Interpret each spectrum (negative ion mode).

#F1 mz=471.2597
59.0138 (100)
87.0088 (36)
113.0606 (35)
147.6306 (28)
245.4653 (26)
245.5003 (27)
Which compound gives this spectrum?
Ion formula probably C24H39O9-. Another ion of the same compound would help confirm this. Estimated probability 0.69. The spectrum may be mixed. Retention time: 836 s. Collision energy 30.
Fragment ions: 59.0138 = C2H3O2-; 87.0088 = C3H3O3-; 113.0606 = C6H9O2-

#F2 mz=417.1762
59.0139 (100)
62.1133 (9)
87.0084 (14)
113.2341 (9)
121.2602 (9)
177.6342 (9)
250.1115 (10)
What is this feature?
Composition C19H29O10-; not identified further. Estimated probability 0.90. The spectrum may be mixed. Retention time: 846 s. Collision energy 30.
Fragment ions: 59.0139 = C2H3O2-; 87.0084 = C3H3O3-

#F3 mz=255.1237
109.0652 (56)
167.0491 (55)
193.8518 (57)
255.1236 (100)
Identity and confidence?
Composition C13H19O5-; not identified further. A better scan would help confirm this. The spectrum may be mixed. Retention time: 851 s. Collision energy 30.

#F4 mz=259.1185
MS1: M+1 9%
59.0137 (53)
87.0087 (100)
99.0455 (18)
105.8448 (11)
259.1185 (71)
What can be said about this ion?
Likely formula C11H18O4 ([M+HCOO]-, ion C12H19O6-). Estimated probability 0.80. Retention time: 858 s. Collision energy 30.
Fragment ions: 59.0137 = C2H3O2-; 87.0087 = C3H3O3-; 99.0455 = C5H7O2-; 259.1185 = C12H19O6- precursor

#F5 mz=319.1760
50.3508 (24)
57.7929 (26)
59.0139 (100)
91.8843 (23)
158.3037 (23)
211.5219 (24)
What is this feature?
Ion formula probably C15H27O7-. A better scan would help confirm this. Much of the strong signal is not assigned to this ion. The spectrum may be mixed. Retention time: 863 s. Collision energy 30.

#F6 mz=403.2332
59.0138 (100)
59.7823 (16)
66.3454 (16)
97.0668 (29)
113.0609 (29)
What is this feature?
Composition C20H35O8-; not identified further. Estimated probability 0.98. The spectrum may be mixed. Retention time: 870 s. Collision energy 30.
Fragment ions: 59.0138 = C2H3O2-; 97.0668 = C6H9O-; 113.0609 = C6H9O2-

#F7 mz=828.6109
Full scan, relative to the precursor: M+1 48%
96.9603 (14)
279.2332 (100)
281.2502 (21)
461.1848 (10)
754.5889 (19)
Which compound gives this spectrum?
Probably PC O-36:3, C44H84NO7P, as [M+CH3COO]-. Estimated probability 0.72. Retention time: 896 s. Collision energy 30.
Fragment ions: 279.2332 = C18H31O2-; 754.5889 = C44H83O7P-•

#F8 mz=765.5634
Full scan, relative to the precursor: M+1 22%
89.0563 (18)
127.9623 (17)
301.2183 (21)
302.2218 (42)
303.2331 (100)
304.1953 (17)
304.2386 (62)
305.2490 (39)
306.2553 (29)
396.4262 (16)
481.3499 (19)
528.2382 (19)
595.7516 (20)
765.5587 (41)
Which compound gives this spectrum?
Composition C44H79NO7P-; not identified further. The selected precursor is its M+1 isotope peak. Retention time: 897 s. Collision energy 30.

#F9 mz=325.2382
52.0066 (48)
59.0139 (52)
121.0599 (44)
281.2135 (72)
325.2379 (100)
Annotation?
Ion formula probably C19H33O4-. The spectrum may be mixed. Retention time: 911 s. Collision energy 30.

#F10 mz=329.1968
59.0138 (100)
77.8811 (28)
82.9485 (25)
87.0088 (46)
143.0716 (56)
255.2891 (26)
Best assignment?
Ion formula probably C17H29O6-. Estimated probability 0.62. The spectrum may be mixed. Retention time: 916 s. Collision energy 30.
Fragment ions: 59.0138 = C2H3O2-; 87.0088 = C3H3O3-; 143.0716 = C7H11O3-

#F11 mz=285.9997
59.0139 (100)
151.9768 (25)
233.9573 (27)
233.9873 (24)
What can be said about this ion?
Reads as inorganic or metal-containing ion. Estimated probability 0.65. The spectrum may be mixed. Retention time: 928 s. Collision energy 30.

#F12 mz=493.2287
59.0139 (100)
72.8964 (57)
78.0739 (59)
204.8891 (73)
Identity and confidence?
Ion formula probably C22H37O12-. Another ion of the same compound would help confirm this. Much of the strong signal is not assigned to this ion. The spectrum may be mixed. Retention time: 935 s. Collision energy 30.

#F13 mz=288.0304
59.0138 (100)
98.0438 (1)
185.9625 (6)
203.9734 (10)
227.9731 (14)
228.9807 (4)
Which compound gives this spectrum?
Tentative formulas, best first: C7H15NO7PS- (score 0.09, explains 87%). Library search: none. The spectrum may be mixed. Retention time: 936 s. Collision energy 30.

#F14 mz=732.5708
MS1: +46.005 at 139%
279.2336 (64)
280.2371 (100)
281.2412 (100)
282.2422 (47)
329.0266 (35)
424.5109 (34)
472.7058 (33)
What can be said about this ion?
Ion formula probably C44H79NO5P-. Another ion of the same compound would help confirm this. Retention time: 948 s. Collision energy 30.

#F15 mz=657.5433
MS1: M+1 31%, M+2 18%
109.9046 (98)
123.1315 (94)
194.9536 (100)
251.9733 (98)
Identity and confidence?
Reads as inorganic or metal-containing ion. Estimated probability 0.65. Retention time: 954 s. Collision energy 30.

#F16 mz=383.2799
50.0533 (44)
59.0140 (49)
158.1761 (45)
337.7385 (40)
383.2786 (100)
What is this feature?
Ion formula probably C22H39O5-. The spectrum may be mixed. Retention time: 955 s. Collision energy 30.

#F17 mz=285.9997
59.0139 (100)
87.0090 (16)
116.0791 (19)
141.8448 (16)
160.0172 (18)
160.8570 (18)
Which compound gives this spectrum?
Tentative formulas, best first: C6H10ClN3O6P- (score 0.19, explains 59%); C7H10Cl2N3O5- (score 0.15, explains 59%). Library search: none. The spectrum may be mixed. Retention time: 960 s. Collision energy 30.

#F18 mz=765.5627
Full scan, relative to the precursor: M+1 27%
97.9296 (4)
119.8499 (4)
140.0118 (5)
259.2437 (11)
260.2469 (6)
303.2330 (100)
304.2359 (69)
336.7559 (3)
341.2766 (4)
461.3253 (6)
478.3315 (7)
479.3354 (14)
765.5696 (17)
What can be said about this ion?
Ion formula probably C44H79NO7P-. Retention time: 960 s. Collision energy 30.

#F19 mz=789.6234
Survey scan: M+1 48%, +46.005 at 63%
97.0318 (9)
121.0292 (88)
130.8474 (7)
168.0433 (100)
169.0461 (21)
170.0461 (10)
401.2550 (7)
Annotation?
No confident formula. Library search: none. Retention time: 968 s. Collision energy 30.

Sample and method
MS platform: Thermo Orbitrap ID-X Tribrid
Study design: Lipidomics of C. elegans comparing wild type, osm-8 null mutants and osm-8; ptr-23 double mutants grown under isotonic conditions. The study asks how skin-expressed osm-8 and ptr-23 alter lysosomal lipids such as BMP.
Method: negative mode lipidomics, C18
Run type: pooled QC
This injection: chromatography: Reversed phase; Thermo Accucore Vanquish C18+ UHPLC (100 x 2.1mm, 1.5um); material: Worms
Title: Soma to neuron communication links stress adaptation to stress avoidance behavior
